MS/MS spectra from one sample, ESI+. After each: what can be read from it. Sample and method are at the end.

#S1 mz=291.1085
81.034 [4]
87.004 [4]
99.044 [6] (C5H7O2+ (C7H12O6 lost))
105.016 [5]
109.030 [11]
127.039 [100] (C6H7O3+ (C6H12O5 lost))
128.045 [6]
129.025 [5]
135.991 [4]
183.028 [4]
189.054 [6] (C11H9O3+ (CH10O5 lost))
194.971 [4]
229.085 [11]
231.051 [28] (C9H11O7+ (C3H8O lost))
232.058 [5]
238.912 [4]
245.107 [5]
251.069 [21]
252.066 [6]
259.059 [4]
260.940 [6]
266.072 [7]
267.001 [7]
269.078 [4]
271.100 [4]
273.015 [3]
275.078 [8] (C11H15O8+ (CH4 lost))
284.997 [6]
Result: Best ion formula, uncertain: C12H19O8+. Retention 84 s.

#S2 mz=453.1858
117.059 [2]
160.076 [27] (C10H10NO+)
161.079 [4]
184.077 [4] (C12H10NO+)
188.064 [4]
195.054 [3] (C12H7N2O+)
202.080 [7]
205.135 [6] (C12H17N2O+)
206.136 [5]
229.088 [5]
286.145 [3] (C17H20NO3+ (C4H9NO6 lost))
292.109 [3]
311.032 [3]
322.127 [2] (C16H20NO6+ (C5H9NO3 lost))
367.987 [4]
372.082 [2]
387.003 [3]
391.448 [3]
407.008 [2]
407.180 [3] (C20H27N2O7+ (CH2O2 lost))
409.184 [2]
410.215 [6]
411.050 [3]
415.844 [4]
419.451 [3]
434.816 [4]
451.155 [9]
453.187 [100] (C21H29N2O9+ precursor)
Result: Likely formula C21H28N2O9 ([M+H]+, ion C21H29N2O9+). A better scan would help confirm this. Retention 79 s.
Structure candidates for C21H28N2O9 [M+H]+, most likely first: CN(C)CCc1c[nH]c2ccc(OC3OC(COC(=O)CC(=O)O)C(O)C(O)C3O)cc12 (in silico), p=0.10; CN(C)CCc1c[nH]c2cccc(OC3OC(COC(=O)CC(=O)O)C(O)C(O)C3O)c12 (in silico), p=0.05; other, p=0.85

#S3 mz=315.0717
105.034 [100] (C7H5O+)
106.035 [3]
111.007 [5] (C5H3O3+)
120.999 [3]
122.024 [3]
123.045 [19] (C7H7O2+ (C6H8O7 lost))
124.047 [5]
129.016 [4]
147.027 [7]
149.057 [21]
153.056 [6] (C8H9O3+ (C5H6O6 lost))
155.016 [4]
192.995 [3]
193.052 [4]
219.062 [4]
229.090 [3]
231.044 [4]
251.051 [4]
258.080 [4]
263.910 [3]
290.920 [4]
291.100 [3]
294.916 [8]
297.056 [6]
297.107 [4]
305.090 [4]
309.926 [3]
312.924 [7]
Result: Best ion formula, uncertain: C13H15O9+. This ion alone may not settle the call. Retention 71 s.

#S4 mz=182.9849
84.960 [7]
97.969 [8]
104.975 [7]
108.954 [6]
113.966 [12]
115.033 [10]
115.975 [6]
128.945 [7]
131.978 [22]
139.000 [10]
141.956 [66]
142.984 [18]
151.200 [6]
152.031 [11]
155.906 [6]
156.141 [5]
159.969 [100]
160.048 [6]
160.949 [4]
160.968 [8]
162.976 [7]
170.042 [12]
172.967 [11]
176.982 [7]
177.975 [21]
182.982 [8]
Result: Likely inorganic or metal-containing ion. Retention 75 s.

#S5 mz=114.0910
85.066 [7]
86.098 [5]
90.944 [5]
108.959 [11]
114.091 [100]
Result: Best ion formula, uncertain: C6H12NO+. Retention 82 s.

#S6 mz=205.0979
111.084 [3]
117.035 [2]
117.060 [3]
118.065 [7] (C8H8N+ from *c1c[nH]c2ccccc12)
123.117 [2]
132.081 [8] (C9H10N+ from *Cc1c[nH]c2ccccc12)
132.966 [4]
133.084 [4]
142.062 [4]
143.073 [2]
144.080 [6] (C10H10N+ (CH3NO2 lost))
145.084 [3]
146.027 [2]
146.060 [30] (C9H8NO+ (C2H5NO lost))
159.093 [12]
160.018 [4]
161.078 [2]
165.108 [4]
170.060 [4] (C11H8NO+ (H2O + NH3 lost))
172.028 [3]
174.133 [3]
179.063 [3]
181.958 [2]
182.053 [3]
188.072 [100] (C11H10NO2+ (NH3 lost))
189.073 [16]
193.057 [3]
205.098 [19] (C11H13N2O2+ precursor)
Result: Likely Tryptophan, NC(Cc1c[nH]c2ccccc12)C(=O)O (C11H12N2O2, [M+H]+). Class: Indoles and derivatives. A better scan would help confirm this. Retention 80 s.
Structure candidates for C11H12N2O2 [M+H]+, most likely first: Tryptophan, NC(Cc1c[nH]c2ccccc12)C(=O)O, p=0.87; other, p=0.13

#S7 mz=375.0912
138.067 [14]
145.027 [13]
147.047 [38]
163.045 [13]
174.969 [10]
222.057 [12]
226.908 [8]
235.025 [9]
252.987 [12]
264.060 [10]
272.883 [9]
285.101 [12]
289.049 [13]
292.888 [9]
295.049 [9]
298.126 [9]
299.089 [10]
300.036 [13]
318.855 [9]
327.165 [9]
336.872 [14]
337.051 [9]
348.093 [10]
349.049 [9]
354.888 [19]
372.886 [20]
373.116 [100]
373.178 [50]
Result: Best ion formula, uncertain: C13H20NaO11+. A better scan would help confirm this. Much of the strong signal is not assigned to this ion. Retention 80 s.

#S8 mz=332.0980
101.025 [7]
104.070 [4]
105.013 [5]
105.034 [100] (C7H5O+)
106.031 [5]
129.012 [5]
149.059 [17] (C9H9O2+ (C4H9NO7 lost))
165.040 [10] (C5H9O6+ (C8H9NO3 lost))
168.921 [4]
171.003 [4]
201.004 [4] (C7H5O7+ (C6H13NO2 lost))
204.985 [4]
211.113 [4]
219.928 [4]
231.129 [4]
245.116 [5]
257.042 [4]
257.137 [4]
271.995 [4]
278.997 [5]
285.847 [4]
292.895 [4]
297.060 [38] (C13H13O8+ (H2O + NH3 lost))
297.331 [7]
298.070 [11]
303.062 [4]
313.042 [4]
315.043 [7]
Result: Likely formula C13H14O9 ([M+NH4]+, ion C13H18NO9+). A better scan would help confirm this. Retention 70 s.
Structure candidates for C13H14O9 [M+NH4]+, most likely first: 2-benzoyloxy-3,4,5-trihydroxyhexanedioic acid, O=C(OC(C(=O)O)C(O)C(O)C(O)C(=O)O)c1ccccc1, p=0.45; O=C(OC(C(O)C(=O)O)C(O)C(O)C(=O)O)c1ccccc1 (in silico), p=0.04; other, p=0.51

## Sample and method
Organism: Citrus sinensis
MS platform: maXis 4G
Preparation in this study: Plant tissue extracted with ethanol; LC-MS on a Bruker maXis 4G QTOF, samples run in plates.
This injection: genotype: rootstock: Sour Orange; hlb disease rating: 4.5; strain: Parson Brown; material: Budwood; health: Sick
Project: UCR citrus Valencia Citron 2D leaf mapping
